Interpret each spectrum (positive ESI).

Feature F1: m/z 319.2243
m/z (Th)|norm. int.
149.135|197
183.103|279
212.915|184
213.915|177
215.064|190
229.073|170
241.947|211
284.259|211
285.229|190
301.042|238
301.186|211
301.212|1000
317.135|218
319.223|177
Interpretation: Ion formula probably C20H31O3+. A better scan would help confirm this. Much of the strong signal is not assigned to this ion. It comes off at 6.3 min.

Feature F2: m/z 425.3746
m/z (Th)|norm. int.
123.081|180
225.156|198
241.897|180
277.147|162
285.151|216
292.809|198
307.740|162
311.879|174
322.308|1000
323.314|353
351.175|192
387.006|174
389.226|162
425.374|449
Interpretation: Ion formula probably C25H49N2O3+. Much of the strong signal is not assigned to this ion. It comes off at 6.0 min.

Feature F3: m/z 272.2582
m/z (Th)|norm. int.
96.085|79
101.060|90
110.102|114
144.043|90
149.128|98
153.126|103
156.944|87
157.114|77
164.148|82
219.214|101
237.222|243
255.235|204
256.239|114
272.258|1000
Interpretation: Ion formula C16H34NO2+; adduct and structure open. It comes off at 6.1 min.

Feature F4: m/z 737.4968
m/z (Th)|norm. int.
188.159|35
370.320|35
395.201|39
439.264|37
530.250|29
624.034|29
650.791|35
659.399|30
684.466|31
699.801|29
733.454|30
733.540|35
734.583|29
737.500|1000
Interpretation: Ion formula probably C36H74NaO13+. Another ion of the same compound would help confirm this. It comes off at 6.6 min.

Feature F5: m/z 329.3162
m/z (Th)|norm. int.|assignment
113.091|96|
145.099|147|C6H13N2O2+
165.167|101|
173.042|156|
190.907|115|
194.095|96|
209.871|142|
217.204|119|
258.883|101|
268.210|124|
268.266|1000|C17H34NO+ (loss of C2H7NO)
327.074|96|
327.301|115|
329.319|550|C19H41N2O2+ precursor
Interpretation: C19H41N2O2+; most likely C19H40N2O2 as [M+H]+. No structure assigned. A better scan would help confirm this. It comes off at 5.3 min.
Structure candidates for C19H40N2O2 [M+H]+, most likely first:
  N,N-dimethyl-3-(tetradecanoylamino)propan-1-amine oxide, CCCCCCCCCCCCCC(=O)NCCC[N+](C)(C)[O-] (33%)
  6-(2-hydroxyethylamino)-N-undecylhexanamide, CCCCCCCCCCCNC(=O)CCCCCNCCO (3%)
  something else (64%)

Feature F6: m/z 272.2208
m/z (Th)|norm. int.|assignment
90.018|302|C2H4NO3+
90.056|1000|C3H8NO2+
165.162|233|C12H21+
209.929|103|
237.225|147|
250.954|224|
255.008|172|
255.237|293|
268.935|241|
272.222|836|C15H30NO3+ precursor
Interpretation: Tentatively N-Dodecanoyl-N-methylglycine, CCCCCCCCCCCC(=O)N(C)CC(=O)O or a related isomer (C15H29NO3, [M+H]+). It comes off at 5.7 min.
Structure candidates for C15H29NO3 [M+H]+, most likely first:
  N-Dodecanoyl-N-methylglycine, CCCCCCCCCCCC(=O)N(C)CC(=O)O (52%)
  something else (48%)

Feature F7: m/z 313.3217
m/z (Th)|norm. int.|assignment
97.103|36|
149.060|54|
255.081|36|
268.197|47|
268.264|775|C17H34NO+ (loss of C2H7N)
269.266|192|
270.271|46|
288.112|42|
308.894|36|
313.322|1000|C19H41N2O+ precursor
Interpretation: C19H41N2O+; most likely C19H40N2O as [M+H]+. No structure assigned. A better scan would help confirm this. It comes off at 5.3 min.
Structure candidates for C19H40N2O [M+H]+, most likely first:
  N-[3-(dimethylamino)propyl]tetradecanamide, CCCCCCCCCCCCCC(=O)NCCCN(C)C (12%)
  something else (88%)

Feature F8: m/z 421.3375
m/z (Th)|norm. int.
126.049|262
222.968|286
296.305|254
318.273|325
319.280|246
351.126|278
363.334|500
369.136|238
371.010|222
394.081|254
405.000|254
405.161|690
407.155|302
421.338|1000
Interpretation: Ion formula C23H46N2NaO3+; adduct and structure open. Another ion of the same compound would help confirm this. Much of the strong signal is not assigned to this ion. It comes off at 5.8 min.

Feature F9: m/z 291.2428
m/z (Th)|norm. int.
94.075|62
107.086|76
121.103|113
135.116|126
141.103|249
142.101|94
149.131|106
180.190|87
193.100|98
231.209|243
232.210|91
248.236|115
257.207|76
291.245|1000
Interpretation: Ion formula C18H31N2O+; adduct and structure open. A better scan would help confirm this. It comes off at 5.7 min.

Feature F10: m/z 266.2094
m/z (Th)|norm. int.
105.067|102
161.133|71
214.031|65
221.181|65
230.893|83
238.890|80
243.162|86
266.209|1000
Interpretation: Ion formula C14H29NNaO2+; adduct and structure open. Another ion of the same compound would help confirm this. It comes off at 5.3 min.

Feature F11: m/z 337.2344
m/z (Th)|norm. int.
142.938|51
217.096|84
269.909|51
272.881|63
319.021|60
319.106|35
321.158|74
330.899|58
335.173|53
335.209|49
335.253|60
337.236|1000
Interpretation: Ion formula C18H34NaO4+; adduct and structure open. Another ion of the same compound would help confirm this. It comes off at 6.4 min.

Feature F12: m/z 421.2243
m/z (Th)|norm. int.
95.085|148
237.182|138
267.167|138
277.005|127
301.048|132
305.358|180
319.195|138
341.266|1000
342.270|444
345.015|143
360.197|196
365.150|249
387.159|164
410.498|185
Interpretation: Ion formula C18H38NaO7S+; adduct and structure open. A better scan would help confirm this. Much of the strong signal is not assigned to this ion. It comes off at 6.2 min.

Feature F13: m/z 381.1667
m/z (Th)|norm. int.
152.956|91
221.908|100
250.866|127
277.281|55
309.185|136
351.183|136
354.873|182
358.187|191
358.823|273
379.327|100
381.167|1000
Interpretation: Ion formula probably C21H26NaO5+. It comes off at 6.2 min.

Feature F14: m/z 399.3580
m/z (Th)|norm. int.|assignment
296.295|1000|C19H38NO+
297.298|251|
298.303|55|
399.357|349|C23H47N2O3+ precursor
Interpretation: [M+H]+ of C23H46N2O3; probably pendecamaine, CCCCCCCCCCCCCCCC(=O)NCCC[N+](C)(C)CC(=O)[O-] or a near isomer. It comes off at 5.9 min.
Structure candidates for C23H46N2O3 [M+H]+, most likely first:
  pendecamaine, CCCCCCCCCCCCCCCC(=O)NCCC[N+](C)(C)CC(=O)[O-] (80%)
  something else (20%)

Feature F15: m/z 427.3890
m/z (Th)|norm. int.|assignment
85.099|53|
111.112|50|
227.123|57|
245.881|43|
257.172|48|
283.053|50|
324.325|1000|C21H42NO+
325.330|332|
326.327|80|
363.238|47|
385.178|47|
407.278|57|
409.413|52|
427.391|339|C25H51N2O3+ precursor
Interpretation: Ion formula probably C25H51N2O3+. It comes off at 6.5 min.
Structure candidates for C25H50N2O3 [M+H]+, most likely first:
  carboxymethyl-dimethyl-[3-(octadecanoylamino)propyl]azanium, CCCCCCCCCCCCCCCCCC(=O)NCCC[N+](C)(C)CC(=O)[O-] (38%)
  CC(C)CCCCCCCCCCCCCCC(=O)NCCC[N+](C)(C)CC(=O)[O-] (4%)
  something else (58%)

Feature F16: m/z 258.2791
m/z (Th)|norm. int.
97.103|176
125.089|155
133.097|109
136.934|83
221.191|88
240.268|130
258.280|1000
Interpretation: Ion formula probably C16H36NO+. A better scan would help confirm this. It comes off at 5.6 min.

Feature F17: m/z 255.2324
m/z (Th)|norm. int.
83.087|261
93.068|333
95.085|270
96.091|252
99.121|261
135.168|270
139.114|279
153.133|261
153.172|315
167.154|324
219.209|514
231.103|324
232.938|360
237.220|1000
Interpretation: Ion formula C16H31O2+; adduct and structure open. Much of the strong signal is not assigned to this ion. It comes off at 6.0 min.

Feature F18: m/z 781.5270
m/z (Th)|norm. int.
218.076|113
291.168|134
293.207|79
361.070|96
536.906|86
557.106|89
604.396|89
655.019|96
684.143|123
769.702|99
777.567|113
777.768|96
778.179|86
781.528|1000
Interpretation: Ion formula probably C38H78NaO14+. Another ion of the same compound would help confirm this. It comes off at 6.6 min.

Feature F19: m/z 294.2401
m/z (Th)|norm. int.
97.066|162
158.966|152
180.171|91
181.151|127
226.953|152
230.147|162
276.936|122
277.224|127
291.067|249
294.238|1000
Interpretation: Ion formula C16H33NNaO2+; adduct and structure open. Another ion of the same compound would help confirm this. It comes off at 6.0 min.

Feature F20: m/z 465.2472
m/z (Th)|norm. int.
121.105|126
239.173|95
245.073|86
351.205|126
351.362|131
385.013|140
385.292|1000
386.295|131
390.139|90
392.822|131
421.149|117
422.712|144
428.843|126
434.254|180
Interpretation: Ion formula probably C20H42NaO8S+. Another ion of the same compound would help confirm this. It comes off at 6.2 min.

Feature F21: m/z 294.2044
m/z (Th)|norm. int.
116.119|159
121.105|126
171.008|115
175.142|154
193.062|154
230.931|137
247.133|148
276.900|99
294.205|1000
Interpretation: Ion formula probably C15H29NNaO3+. Another ion of the same compound would help confirm this. It comes off at 5.8 min.

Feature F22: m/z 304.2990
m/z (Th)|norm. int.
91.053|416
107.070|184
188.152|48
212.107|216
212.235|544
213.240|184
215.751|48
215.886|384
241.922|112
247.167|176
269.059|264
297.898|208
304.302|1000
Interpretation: Ion formula C21H38N+; adduct and structure open. Much of the strong signal is not assigned to this ion. It comes off at 5.7 min.

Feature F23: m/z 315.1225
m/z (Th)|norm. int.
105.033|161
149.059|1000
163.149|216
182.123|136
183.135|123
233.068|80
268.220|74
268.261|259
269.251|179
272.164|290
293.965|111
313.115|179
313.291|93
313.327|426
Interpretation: Tentatively Diethylene glycol dibenzoate, O=C(OCCOCCOC(=O)c1ccccc1)c1ccccc1 (C18H18O5, [M+H]+). Much of the strong signal is not assigned to this ion. It comes off at 5.4 min.

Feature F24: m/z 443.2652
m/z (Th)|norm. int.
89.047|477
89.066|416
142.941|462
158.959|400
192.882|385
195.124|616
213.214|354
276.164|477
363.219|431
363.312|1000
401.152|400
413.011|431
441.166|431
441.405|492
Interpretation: Ion formula probably C20H43O8S+. A better scan would help confirm this. Much of the strong signal is not assigned to this ion. It comes off at 6.2 min.

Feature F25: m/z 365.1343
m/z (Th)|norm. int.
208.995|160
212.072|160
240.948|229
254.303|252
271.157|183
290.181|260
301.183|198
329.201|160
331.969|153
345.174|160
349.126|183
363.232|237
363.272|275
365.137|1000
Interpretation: Ion formula C20H22NaO5+; adduct and structure open. Another ion of the same compound would help confirm this. Much of the strong signal is not assigned to this ion. It comes off at 6.1 min.

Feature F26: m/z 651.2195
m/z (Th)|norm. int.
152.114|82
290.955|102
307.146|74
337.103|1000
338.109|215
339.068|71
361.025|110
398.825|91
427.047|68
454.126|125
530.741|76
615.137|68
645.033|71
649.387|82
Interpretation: [2M+Na]+ of C18H18O5, probably Diethylene glycol dibenzoate, O=C(OCCOCCOC(=O)c1ccccc1)c1ccccc1. Another ion of the same compound would help confirm this. It comes off at 5.4 min.

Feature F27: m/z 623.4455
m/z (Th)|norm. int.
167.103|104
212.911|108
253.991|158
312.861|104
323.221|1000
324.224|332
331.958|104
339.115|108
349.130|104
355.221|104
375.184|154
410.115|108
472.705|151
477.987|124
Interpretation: Ion formula probably C34H64NaO8+. Another ion of the same compound would help confirm this. Much of the strong signal is not assigned to this ion. It comes off at 6.1 min.

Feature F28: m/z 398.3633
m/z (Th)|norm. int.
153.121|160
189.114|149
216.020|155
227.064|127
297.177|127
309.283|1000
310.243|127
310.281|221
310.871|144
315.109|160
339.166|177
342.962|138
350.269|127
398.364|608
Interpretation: Ion formula probably C24H48NO3+. A better scan would help confirm this. Much of the strong signal is not assigned to this ion. It comes off at 6.4 min.

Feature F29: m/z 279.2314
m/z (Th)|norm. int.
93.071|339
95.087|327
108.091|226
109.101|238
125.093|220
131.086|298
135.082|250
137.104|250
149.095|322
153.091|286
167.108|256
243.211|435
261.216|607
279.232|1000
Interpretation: Ion formula C18H31O2+; adduct and structure open. It comes off at 6.3 min.

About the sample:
Source: Homo sapiens
Instrument: maXis
Study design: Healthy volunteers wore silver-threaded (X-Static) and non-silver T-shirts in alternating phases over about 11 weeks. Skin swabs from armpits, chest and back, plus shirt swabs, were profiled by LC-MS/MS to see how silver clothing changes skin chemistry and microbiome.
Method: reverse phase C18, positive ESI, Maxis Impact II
Material: skin swab, upper back
Time: Week 7
Clinical group: healthy
Study: Lululemon clothes study
